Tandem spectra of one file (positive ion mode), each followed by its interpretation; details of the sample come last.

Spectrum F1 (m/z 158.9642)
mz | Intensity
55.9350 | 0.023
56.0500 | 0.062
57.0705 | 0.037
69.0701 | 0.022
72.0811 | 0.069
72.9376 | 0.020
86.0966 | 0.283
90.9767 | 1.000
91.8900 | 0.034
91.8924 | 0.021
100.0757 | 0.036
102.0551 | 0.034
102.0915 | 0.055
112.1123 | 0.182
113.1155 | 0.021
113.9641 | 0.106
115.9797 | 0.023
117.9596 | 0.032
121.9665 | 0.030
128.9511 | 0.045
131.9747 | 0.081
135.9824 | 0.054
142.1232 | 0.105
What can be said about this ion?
Reads as inorganic or metal-containing ion. A better scan would help confirm this. (p = 0.78). Retention 6.4 min.

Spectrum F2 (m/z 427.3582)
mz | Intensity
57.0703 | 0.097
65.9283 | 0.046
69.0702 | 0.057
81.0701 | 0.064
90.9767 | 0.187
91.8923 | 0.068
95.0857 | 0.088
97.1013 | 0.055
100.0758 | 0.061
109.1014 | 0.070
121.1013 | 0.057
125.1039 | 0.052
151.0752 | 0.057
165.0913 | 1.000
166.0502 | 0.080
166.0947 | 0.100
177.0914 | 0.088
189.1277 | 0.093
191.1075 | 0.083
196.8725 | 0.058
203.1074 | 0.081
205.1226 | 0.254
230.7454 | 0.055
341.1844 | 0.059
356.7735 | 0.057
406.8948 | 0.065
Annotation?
Likely formula C29H46O2 ([M+H]+, ion C29H47O2+). Likely class: Prenol lipids. (p = 0.77). Retention 6.4 min.
Ranked candidates for C29H46O2 [M+H]+: 0.14 CC(C)=CCCC(C)=CCCC(C)CCCC1(C)CCc2c(C)c(O)c(C)c(C)c2O1; 0.04 C=CC(C(C)CCC=C(C)CCCC(C)C)C1(C)CCc2c(C)c(O)c(C)c(C)c2O1; 0.03 CC(C)=CCCC(C)CCCC(C)=CCCC1(C)CCc2c(C)c(O)c(C)c(C)c2O1 (in silico); 0.79 not listed
Peak formulas, by exact mass: m/z 57.0703 C4H9+; m/z 69.0702 C5H9+; m/z 81.0701 C6H9+; m/z 95.0857 C7H11+; m/z 97.1013 C7H13+; m/z 109.1014 C8H13+; m/z 121.1013 C9H13+; m/z 151.0752 C9H11O2+; m/z 165.0913 C10H13O2+; m/z 177.0914 C11H13O2+; m/z 189.1277 C13H17O+; m/z 191.1075 C12H15O2+; m/z 203.1074 C13H15O2+; m/z 205.1226 C13H17O2+

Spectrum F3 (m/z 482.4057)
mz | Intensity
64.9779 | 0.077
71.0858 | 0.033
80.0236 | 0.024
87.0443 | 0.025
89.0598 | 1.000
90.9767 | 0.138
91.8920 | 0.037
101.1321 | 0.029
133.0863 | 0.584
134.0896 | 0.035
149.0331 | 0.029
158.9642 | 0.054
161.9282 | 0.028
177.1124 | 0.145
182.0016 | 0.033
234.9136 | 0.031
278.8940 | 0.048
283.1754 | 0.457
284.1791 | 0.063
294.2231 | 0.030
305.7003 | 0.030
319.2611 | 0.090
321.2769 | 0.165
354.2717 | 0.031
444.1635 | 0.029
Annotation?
Likely formula C25H52O7 ([M+NH4]+, ion C25H56NO7+). (p = 0.88). Retention 6.4 min.
Ranked candidates for C25H52O7 [M+NH4]+: 0.23 CCCCCCCCCCCCCOCCOCCOCCOCCOCCOCCO; 0.09 CCCCCCCCCCCC(C)OCCOCCOCCOCCOCCOCCO (in silico); 0.68 not listed
Peak formulas, by exact mass: m/z 283.1754 C12H27O7+ (C13H29N lost)

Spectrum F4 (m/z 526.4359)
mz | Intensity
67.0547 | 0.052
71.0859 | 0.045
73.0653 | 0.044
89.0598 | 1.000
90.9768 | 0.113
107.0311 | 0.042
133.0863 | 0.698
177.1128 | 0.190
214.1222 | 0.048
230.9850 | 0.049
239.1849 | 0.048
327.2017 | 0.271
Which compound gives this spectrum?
Small ions: 133.0863 C6H13O3+, 89.0598 C4H9O2+, 67.0547 C5H7+. Formula: undetermined. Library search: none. Retention 6.4 min.

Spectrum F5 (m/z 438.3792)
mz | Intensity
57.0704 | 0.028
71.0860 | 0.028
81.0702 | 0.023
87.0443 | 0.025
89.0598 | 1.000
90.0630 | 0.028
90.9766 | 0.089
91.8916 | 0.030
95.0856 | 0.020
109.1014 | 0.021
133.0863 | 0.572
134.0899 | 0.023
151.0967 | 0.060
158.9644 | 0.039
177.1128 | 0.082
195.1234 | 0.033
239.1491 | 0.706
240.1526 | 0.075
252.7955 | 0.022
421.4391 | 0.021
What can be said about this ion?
Likely formula C23H48O6 ([M+NH4]+, ion C23H52NO6+). Likely class: Organooxygen compounds. (p = 0.90). Retention 6.4 min.
Ranked candidates for C23H48O6 [M+NH4]+: 0.13 2-[2-[2-[2-(2-tridecoxyethoxy)ethoxy]ethoxy]ethoxy]ethanol, CCCCCCCCCCCCCOCCOCCOCCOCCOCCO; 0.08 CCCCCCCCCCCC(C)OCCOCCOCCOCCOCCO (in silico); 0.03 CCCCCCCC(CCCCC)OCCOCCOCCOCCOCCO; 0.76 not listed
Peak formulas, by exact mass: m/z 151.0967 C6H15O4+; m/z 239.1491 C10H23O6+ (C13H29N lost)

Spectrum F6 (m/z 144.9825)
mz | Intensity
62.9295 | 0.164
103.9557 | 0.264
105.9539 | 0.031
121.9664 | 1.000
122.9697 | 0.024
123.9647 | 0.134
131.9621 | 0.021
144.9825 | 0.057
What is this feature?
Reads as inorganic or metal-containing ion. (p = 0.80). Retention 6.5 min.

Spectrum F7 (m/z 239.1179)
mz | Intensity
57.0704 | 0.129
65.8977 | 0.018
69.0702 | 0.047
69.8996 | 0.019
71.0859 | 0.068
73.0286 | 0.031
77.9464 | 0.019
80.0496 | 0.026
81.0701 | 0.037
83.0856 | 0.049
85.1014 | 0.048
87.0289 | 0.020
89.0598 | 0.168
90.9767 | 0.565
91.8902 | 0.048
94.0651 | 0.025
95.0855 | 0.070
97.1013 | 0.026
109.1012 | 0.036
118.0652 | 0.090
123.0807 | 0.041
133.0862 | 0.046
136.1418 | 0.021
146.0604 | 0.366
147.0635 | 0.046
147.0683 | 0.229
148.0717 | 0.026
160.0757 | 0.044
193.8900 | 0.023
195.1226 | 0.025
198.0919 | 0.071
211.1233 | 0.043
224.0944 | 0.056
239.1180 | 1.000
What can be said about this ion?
Tentative composition C15H15N2O+. The call may need more than this one scan. (p = 0.84). Retention 6.5 min.
Peak formulas, by exact mass: m/z 57.0704 C4H9+ (C11H6N2O lost); m/z 69.0702 C5H9+ (C10H6N2O lost); m/z 80.0496 C5H6N+ (C10H9NO lost); m/z 81.0701 C6H9+ (C9H6N2O lost); m/z 94.0651 C6H8N+ (C9H7NO lost); m/z 95.0855 C7H11+ (C8H4N2O lost); m/z 118.0652 C8H8N+ (C7H7NO lost); m/z 123.0807 C8H11O+ (C7H4N2 lost); m/z 146.0604 C9H8NO+ (C6H7N lost); m/z 147.0683 C9H9NO+•; m/z 160.0757 C10H10NO+ (C5H5N lost); m/z 198.0919 C13H12NO+ (C2H3N lost); m/z 211.1233 C14H15N2+ (CO lost); m/z 239.1180 C15H15N2O+ precursor

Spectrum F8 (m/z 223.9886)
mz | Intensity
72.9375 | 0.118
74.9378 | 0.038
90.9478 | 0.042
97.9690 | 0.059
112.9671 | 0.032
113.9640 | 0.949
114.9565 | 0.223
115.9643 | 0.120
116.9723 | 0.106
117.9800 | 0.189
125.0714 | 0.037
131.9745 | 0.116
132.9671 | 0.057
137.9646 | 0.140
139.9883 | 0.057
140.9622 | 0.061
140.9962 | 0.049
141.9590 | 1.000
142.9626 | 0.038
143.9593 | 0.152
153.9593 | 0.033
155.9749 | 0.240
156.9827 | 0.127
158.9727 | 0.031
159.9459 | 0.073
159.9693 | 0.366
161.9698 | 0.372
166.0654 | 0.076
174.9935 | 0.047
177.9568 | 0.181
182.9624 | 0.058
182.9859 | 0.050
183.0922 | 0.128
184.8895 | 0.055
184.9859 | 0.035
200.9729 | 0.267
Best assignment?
Reads as inorganic or metal-containing ion. (p = 0.80). Retention 6.5 min.

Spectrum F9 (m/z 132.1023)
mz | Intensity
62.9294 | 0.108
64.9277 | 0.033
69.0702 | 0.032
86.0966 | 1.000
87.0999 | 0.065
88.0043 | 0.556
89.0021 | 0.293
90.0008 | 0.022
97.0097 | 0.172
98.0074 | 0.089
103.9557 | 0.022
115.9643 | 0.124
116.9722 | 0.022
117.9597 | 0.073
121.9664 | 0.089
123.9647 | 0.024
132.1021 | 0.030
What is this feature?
Likely formula C6H13NO2 ([M+H]+, ion C6H14NO2+). Some main peaks are unassigned, so the spectrum may be mixed. Retention 6.5 min.

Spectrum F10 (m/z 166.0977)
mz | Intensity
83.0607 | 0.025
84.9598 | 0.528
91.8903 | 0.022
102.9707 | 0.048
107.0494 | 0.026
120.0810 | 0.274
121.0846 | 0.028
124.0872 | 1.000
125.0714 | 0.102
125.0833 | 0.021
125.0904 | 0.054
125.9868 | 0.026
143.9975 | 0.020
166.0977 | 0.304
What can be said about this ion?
Likely formula C8H11N3O ([M+H]+, ion C8H12N3O+). (p = 0.77). Retention 6.5 min.
Peak formulas, by exact mass: m/z 124.0872 C6H10N3+ (C2H2O lost); m/z 125.0714 C6H9N2O+ (C2H3N lost); m/z 166.0977 C8H12N3O+ precursor

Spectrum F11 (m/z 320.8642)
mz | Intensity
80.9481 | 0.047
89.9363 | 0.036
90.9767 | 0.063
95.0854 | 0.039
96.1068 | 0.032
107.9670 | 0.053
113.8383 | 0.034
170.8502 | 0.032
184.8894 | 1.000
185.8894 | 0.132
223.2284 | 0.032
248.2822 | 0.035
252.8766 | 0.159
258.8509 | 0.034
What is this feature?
Reads as inorganic or metal-containing ion. (p = 0.80). Retention 6.6 min.

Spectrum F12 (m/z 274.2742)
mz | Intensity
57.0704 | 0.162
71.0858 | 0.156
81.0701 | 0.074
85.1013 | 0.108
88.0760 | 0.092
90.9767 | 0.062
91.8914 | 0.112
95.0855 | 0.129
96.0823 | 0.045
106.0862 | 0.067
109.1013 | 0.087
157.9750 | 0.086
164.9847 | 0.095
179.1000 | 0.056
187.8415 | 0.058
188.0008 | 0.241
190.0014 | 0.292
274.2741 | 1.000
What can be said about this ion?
Ion formula C16H36NO2+; adduct and structure open. Retention 6.6 min.

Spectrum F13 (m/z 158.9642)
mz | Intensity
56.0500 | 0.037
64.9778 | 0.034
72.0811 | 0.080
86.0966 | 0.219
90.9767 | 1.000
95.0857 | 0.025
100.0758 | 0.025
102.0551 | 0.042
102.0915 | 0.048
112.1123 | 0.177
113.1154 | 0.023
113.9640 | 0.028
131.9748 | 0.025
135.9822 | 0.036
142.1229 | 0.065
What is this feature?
Reads as inorganic or metal-containing ion. A better scan would help confirm this. (p = 0.78). Retention 6.6 min.

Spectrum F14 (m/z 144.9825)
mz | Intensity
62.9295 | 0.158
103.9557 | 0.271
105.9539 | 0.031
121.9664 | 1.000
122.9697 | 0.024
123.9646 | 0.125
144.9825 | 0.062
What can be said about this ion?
Reads as inorganic or metal-containing ion. (p = 0.80). Retention 6.6 min.

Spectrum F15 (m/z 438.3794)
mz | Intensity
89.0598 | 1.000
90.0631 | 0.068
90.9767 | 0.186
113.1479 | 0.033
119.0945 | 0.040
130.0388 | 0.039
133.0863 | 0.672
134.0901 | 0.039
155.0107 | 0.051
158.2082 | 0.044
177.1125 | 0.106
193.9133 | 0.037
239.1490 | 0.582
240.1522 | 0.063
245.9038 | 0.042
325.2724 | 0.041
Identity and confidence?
Likely formula C23H48O6 ([M+NH4]+, ion C23H52NO6+). Likely class: Organooxygen compounds. (p = 0.89). Retention 6.7 min.
Ranked candidates for C23H48O6 [M+NH4]+: 0.13 2-[2-[2-[2-(2-tridecoxyethoxy)ethoxy]ethoxy]ethoxy]ethanol, CCCCCCCCCCCCCOCCOCCOCCOCCOCCO; 0.08 CCCCCCCCCCCC(C)OCCOCCOCCOCCOCCO (in silico); 0.03 CCCCCCCC(CCCCC)OCCOCCOCCOCCOCCO; 0.76 not listed
Peak formulas, by exact mass: m/z 239.1490 C10H23O6+ (C13H29N lost)

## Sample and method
Species: Homo sapiens
MS platform: Q Exactive
Study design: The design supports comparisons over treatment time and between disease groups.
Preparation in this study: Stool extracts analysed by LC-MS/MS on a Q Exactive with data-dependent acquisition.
This injection: time: week 2; material: feces; clinical group: Crohn's disease
Project: Untargeted Metabolomics Samples UCSD
MassIVE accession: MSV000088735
